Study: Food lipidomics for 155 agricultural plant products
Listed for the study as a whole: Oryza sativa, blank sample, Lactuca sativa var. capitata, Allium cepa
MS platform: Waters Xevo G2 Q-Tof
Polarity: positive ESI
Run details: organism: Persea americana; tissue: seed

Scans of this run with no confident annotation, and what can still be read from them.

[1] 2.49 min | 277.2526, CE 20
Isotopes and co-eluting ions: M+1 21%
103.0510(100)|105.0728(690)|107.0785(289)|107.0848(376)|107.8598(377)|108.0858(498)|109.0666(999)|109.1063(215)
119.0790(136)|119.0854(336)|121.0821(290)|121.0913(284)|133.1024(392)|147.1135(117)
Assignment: Tentative composition C19H33O+. Some main peaks are unassigned, so the spectrum may be mixed.

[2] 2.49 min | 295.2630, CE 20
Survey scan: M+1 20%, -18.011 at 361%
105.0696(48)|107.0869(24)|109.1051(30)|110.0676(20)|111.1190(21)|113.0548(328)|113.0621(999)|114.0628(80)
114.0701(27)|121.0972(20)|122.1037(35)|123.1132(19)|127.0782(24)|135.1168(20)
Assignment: Ion formula C19H35O2+; adduct and structure open. This scan alone may not settle the call. Some main peaks are unassigned, so the spectrum may be mixed.

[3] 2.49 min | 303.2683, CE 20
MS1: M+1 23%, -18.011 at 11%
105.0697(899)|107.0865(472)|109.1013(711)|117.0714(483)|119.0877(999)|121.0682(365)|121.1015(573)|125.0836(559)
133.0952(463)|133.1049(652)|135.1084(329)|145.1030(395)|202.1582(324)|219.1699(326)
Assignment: Tentative composition C21H35O+. Some main peaks are unassigned, so the spectrum may be mixed.

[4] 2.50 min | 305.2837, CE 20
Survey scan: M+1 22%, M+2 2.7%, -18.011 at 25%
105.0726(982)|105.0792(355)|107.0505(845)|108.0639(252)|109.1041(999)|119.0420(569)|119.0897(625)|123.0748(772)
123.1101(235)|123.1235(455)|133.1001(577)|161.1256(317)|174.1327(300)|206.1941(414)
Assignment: Tentative composition C21H37O+. The call may need more than this one scan. Some main peaks are unassigned, so the spectrum may be mixed.

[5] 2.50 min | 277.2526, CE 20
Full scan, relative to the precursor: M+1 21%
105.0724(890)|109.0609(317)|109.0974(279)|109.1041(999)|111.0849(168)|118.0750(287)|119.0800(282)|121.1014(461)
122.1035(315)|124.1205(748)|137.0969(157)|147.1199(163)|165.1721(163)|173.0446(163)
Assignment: Low-mass fragments fit 137.0969 C9H13O+.

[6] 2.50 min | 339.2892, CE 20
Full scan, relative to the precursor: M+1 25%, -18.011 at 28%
101.1076(70)|103.0371(79)|105.0699(118) C8H9+|107.0860(466) C8H11+|109.1005(323) C8H13+|121.1012(999)|121.1080(240)|122.1052(123)
123.1197(58)|135.1199(704)|136.1218(163)|137.1378(70)|149.1348(119)|261.2550(50)
Assignment: Tentative composition C21H39O3+. This scan alone may not settle the call. Confidence 0.79.

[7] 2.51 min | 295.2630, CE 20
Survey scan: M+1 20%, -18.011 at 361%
109.1008(20)|111.1175(35)|113.0602(999) C6H9O2+|113.0873(15)|114.0657(16)|121.1032(35)|124.1210(11)|133.0938(10)
149.1304(29)|223.2022(11)
Assignment: C19H35O2+; most likely C19H34O2 as [M+H]+. No structure assigned. Confidence 0.82.
Chance of each structure for C19H34O2 [M+H]+: tridecyl (2E,4E)-hexa-2,4-dienoate, CC=CC=CC(=O)OCCCCCCCCCCCCC (0.13) | something else (0.87)

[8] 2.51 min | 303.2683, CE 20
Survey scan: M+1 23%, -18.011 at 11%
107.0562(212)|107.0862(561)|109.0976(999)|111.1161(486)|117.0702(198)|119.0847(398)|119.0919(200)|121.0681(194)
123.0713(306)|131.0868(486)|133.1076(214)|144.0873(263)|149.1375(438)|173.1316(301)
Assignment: Tentative composition C21H35O+. Some main peaks are unassigned, so the spectrum may be mixed.

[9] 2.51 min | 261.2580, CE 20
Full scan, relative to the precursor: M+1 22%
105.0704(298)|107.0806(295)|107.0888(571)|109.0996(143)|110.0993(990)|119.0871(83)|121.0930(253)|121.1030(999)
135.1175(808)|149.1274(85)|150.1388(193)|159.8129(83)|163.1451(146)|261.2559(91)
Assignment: Tentative composition C19H33+. Some main peaks are unassigned, so the spectrum may be mixed.

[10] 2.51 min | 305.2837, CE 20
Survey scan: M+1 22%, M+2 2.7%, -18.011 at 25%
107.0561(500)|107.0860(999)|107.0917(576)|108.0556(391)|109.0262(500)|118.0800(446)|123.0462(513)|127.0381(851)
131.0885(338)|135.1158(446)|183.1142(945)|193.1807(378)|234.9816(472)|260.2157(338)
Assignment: Tentative composition C21H37O+. This scan alone may not settle the call. Some main peaks are unassigned, so the spectrum may be mixed.

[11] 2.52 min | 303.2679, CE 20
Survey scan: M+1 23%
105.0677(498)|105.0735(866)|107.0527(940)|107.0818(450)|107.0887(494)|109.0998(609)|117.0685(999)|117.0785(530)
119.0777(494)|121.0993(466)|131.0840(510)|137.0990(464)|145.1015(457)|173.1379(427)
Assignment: Tentative composition C21H35O+. Some main peaks are unassigned, so the spectrum may be mixed.

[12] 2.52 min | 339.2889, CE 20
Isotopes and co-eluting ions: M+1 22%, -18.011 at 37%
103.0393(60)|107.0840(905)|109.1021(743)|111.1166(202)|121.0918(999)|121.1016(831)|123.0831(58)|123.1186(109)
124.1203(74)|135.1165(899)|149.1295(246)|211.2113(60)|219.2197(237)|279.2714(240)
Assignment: Tentative composition C21H39O3+. This scan alone may not settle the call. Some main peaks are unassigned, so the spectrum may be mixed.

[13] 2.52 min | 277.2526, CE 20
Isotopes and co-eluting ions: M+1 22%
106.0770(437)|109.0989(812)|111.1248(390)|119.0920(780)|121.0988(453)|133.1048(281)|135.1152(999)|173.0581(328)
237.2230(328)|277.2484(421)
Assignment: C19H33O+; most likely C19H32O as [M+H]+. No structure assigned. Some main peaks are unassigned, so the spectrum may be mixed.

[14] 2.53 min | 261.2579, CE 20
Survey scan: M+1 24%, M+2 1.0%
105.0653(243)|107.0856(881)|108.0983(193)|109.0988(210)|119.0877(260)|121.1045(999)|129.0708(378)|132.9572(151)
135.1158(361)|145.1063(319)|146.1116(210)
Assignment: Tentative composition C19H33+. This scan alone may not settle the call. Some main peaks are unassigned, so the spectrum may be mixed.

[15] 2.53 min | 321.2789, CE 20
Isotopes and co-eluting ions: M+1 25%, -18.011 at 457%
105.0721(60)|107.0863(25)|109.1009(22)|109.1063(66)|113.0607(999) C6H9O2+|114.0617(43)|119.0868(32)|121.1022(87)
123.1212(21)|131.0899(21)|135.1149(36)|145.1002(54) C11H13+|151.1090(25)|321.2747(90)
Assignment: Tentative composition C21H37O2+. This scan alone may not settle the call. Confidence 0.83.
Chance of each structure for C21H36O2 [M+H]+: pregnanediol, CC(O)C1CCC2C3CCC4CC(O)CCC4(C)C3CCC12C (0.19) | CC(=CCCC=C(C)CCC=C(C)CCC1OC1(C)C)CCO (0.04) | something else (0.77)

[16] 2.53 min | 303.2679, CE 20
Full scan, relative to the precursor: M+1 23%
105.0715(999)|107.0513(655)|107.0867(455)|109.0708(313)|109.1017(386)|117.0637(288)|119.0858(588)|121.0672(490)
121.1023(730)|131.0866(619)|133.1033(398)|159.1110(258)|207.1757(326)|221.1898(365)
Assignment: Tentative composition C21H35O+. This scan alone may not settle the call.

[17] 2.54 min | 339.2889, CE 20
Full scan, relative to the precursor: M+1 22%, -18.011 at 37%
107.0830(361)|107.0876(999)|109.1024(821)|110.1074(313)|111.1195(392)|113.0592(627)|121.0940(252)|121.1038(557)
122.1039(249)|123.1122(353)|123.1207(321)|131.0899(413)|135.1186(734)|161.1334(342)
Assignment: Tentative composition C21H39O3+. Some main peaks are unassigned, so the spectrum may be mixed.

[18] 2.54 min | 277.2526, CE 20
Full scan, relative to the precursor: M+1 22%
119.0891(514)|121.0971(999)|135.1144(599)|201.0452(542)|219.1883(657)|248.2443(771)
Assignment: Ion formula C19H33O+; adduct and structure open. This scan alone may not settle the call. Some main peaks are unassigned, so the spectrum may be mixed.

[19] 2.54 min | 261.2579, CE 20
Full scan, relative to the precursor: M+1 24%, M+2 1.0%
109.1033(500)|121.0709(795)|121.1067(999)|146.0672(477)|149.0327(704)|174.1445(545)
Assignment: Tentative composition C19H33+. This scan alone may not settle the call. Some main peaks are unassigned, so the spectrum may be mixed.

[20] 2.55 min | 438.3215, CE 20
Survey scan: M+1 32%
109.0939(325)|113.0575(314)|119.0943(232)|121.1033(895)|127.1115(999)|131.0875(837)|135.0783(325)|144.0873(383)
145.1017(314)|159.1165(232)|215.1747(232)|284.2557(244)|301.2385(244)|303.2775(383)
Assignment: Tentative composition C25H44NO5+. Some main peaks are unassigned, so the spectrum may be mixed.

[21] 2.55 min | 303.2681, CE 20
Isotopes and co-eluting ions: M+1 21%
105.0710(999) C8H9+|107.0496(828) C7H7O+|107.0866(294) C8H11+|109.1020(365) C8H13+|117.0709(382) C9H9+|119.0852(461) C9H11+|121.0653(368) C8H9O+|121.1041(363)
131.0844(681) C10H11+|133.1037(448)|145.1030(270)|163.1124(310) C11H15O+|207.1747(230) C14H23O+ (C7H12 lost)|221.1891(273) C15H25O+ (C6H10 lost)
Assignment: Tentative composition C21H35O+. This scan alone may not settle the call. Confidence 0.76.

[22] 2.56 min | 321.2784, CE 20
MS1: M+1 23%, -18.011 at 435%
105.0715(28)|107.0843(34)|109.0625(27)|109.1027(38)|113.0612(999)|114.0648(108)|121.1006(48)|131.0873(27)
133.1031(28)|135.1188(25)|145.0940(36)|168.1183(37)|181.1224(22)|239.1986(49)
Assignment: Tentative composition C21H37O2+. This scan alone may not settle the call. Some main peaks are unassigned, so the spectrum may be mixed.

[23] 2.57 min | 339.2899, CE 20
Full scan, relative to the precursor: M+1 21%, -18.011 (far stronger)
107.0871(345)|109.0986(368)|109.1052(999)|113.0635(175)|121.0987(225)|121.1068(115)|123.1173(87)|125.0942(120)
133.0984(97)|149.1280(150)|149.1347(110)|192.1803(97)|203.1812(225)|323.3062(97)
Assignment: Tentative composition C21H39O3+. Some main peaks are unassigned, so the spectrum may be mixed.

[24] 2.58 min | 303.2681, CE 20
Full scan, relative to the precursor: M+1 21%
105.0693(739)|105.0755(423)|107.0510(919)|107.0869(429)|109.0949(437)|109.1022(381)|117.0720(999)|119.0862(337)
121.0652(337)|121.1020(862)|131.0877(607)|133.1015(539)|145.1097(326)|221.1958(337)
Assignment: Tentative composition C21H35O+. Some main peaks are unassigned, so the spectrum may be mixed.

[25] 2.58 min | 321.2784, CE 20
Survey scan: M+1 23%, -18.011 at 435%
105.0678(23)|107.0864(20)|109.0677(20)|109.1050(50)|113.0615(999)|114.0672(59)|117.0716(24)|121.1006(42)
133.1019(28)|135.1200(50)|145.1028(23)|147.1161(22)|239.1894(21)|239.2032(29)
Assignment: Tentative composition C21H37O2+. This scan alone may not settle the call. Some main peaks are unassigned, so the spectrum may be mixed.

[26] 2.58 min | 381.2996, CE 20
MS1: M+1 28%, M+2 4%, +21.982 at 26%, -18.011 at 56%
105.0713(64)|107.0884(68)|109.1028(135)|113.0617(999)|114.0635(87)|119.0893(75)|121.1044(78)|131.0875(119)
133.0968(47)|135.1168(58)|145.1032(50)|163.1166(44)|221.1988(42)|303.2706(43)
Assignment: Tentative composition C23H41O4+. This scan alone may not settle the call. Some main peaks are unassigned, so the spectrum may be mixed.

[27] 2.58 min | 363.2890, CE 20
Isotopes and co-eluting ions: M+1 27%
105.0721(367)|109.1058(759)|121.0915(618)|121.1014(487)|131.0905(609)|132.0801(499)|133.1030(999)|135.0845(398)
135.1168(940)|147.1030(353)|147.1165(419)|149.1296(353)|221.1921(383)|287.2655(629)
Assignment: Tentative composition C23H39O3+. Some main peaks are unassigned, so the spectrum may be mixed.

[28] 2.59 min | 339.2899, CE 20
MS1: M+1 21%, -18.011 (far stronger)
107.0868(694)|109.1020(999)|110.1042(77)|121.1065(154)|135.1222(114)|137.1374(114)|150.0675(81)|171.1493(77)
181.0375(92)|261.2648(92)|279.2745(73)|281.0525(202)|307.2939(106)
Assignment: Tentative composition C21H39O3+. This scan alone may not settle the call.

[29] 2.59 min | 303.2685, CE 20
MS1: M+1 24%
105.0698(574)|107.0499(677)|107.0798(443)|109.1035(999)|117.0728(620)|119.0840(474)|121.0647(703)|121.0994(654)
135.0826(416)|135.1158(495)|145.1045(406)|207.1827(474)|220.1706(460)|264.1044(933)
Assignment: Tentative composition C21H35O+. This scan alone may not settle the call. Some main peaks are unassigned, so the spectrum may be mixed.
